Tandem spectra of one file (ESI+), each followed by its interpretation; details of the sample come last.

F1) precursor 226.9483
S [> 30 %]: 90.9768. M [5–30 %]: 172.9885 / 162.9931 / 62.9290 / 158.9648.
Likely inorganic or metal-containing ion. (p = 0.80). RT 23.2 min.

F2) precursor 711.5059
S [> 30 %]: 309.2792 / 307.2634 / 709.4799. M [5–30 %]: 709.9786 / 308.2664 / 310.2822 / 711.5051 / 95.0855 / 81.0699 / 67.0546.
Low-mass fragments fit 95.0855 C7H11+, 81.0699 C6H9+, 67.0546 C5H7+. No formula scored well. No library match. RT 25.0 min.

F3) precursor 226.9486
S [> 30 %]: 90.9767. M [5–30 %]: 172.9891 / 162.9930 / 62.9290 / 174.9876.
Likely inorganic or metal-containing ion. (p = 0.80). RT 25.1 min.

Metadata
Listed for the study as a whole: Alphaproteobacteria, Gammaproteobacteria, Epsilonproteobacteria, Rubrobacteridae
Mass spectrometer: maXis
Run details: material: bacterial cells; method: C18 reversed phase, positive ESI, maXis QToF; extract: acetone extract of biomass
Study: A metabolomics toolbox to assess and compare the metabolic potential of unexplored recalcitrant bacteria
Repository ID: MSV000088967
